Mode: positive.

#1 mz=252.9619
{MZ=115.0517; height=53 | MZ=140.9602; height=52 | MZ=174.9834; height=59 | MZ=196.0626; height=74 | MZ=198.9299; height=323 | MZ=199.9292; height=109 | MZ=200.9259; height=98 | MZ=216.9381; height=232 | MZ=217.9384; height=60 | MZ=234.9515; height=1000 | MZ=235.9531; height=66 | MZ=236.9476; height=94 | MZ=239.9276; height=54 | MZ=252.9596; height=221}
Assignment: Likely inorganic or metal-containing ion. (p = 0.65). Elutes at 42 s.

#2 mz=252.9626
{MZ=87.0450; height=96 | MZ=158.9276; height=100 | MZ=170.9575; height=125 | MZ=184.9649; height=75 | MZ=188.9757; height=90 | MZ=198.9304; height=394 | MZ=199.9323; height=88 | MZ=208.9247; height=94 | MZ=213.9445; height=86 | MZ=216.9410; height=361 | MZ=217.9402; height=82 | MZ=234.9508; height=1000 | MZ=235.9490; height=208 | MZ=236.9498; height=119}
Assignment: Likely inorganic or metal-containing ion. A better scan would help confirm this. (p = 0.76). Elutes at 74 s.

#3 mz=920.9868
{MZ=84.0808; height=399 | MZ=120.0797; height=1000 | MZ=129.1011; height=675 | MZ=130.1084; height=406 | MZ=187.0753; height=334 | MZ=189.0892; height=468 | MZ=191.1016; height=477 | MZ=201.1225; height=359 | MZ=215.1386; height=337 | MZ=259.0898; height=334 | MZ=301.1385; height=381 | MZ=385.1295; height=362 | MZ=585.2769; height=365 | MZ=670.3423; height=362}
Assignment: Fragments with one fitting formula: 84.0808 C5H10N+. Commonly read as 84.0808 (lysine or pipecolate immonium), though other structures fit. No confident formula. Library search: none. Elutes at 331 s.

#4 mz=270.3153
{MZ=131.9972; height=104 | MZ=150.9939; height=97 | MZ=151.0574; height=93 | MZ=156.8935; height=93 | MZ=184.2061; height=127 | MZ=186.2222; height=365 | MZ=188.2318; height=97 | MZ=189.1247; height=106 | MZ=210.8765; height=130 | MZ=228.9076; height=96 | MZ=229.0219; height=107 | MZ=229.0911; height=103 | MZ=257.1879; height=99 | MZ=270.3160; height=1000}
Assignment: The ion is C18H40N+. Elutes at 364 s.

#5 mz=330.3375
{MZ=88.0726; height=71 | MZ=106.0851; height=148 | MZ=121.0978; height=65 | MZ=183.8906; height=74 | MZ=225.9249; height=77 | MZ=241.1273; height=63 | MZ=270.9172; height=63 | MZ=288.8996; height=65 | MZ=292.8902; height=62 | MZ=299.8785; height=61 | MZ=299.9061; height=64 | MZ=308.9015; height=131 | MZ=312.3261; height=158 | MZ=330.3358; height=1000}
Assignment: Tentative composition C20H44NO2+. Elutes at 390 s.

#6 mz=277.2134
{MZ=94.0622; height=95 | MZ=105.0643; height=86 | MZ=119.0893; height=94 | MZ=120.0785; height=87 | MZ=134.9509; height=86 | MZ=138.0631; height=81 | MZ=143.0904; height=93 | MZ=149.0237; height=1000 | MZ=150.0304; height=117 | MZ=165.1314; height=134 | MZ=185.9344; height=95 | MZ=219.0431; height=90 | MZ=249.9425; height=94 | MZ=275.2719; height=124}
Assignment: No confident formula. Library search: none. Elutes at 438 s.

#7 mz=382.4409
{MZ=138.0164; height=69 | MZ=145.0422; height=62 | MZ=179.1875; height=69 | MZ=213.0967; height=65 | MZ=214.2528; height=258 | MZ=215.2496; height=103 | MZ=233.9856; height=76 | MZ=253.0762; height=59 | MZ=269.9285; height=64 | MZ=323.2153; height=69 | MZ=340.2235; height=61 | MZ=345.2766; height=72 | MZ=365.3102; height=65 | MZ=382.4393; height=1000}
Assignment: Tentative composition C26H56N+. Elutes at 498 s.

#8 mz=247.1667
{MZ=83.0596; height=110; id=C4H7N2+ | MZ=107.0590; height=77 | MZ=124.0861; height=1000; id=C6H10N3+ | MZ=126.9464; height=108 | MZ=134.9507; height=90 | MZ=135.1147; height=87 | MZ=148.0869; height=175; id=C8H10N3+ | MZ=149.0799; height=93 | MZ=166.1188; height=96 | MZ=167.9223; height=110 | MZ=194.1330; height=104 | MZ=207.1261; height=81 | MZ=213.1487; height=81 | MZ=221.1456; height=90}
Assignment: Tentative composition C12H19N6+. (p = 0.87). Elutes at 520 s.

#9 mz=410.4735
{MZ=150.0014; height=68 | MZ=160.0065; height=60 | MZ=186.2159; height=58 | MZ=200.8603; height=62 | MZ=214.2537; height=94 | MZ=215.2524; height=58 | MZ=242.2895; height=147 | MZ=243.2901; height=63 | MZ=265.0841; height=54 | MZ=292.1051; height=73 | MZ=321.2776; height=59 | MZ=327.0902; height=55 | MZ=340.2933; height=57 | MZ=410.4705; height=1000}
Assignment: Tentative composition C28H60N+. A better scan would help confirm this. Elutes at 525 s.

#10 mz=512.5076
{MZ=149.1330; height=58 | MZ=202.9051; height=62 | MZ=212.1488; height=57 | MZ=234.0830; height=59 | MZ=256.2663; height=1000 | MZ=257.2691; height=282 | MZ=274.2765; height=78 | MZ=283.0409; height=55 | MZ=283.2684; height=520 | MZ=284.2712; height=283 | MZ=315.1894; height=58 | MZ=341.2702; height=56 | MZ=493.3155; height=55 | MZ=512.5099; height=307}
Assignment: Fragments with one fitting formula: 149.1330 C11H17+. No confident formula. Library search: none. Elutes at 544 s.

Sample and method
MS platform: maXis
Method: C18 reversed phase, positive mode, maXis Impact
Run type: blank
Data set: Metabolome vs Metagenome Project
Tags: Bacteria, ISS
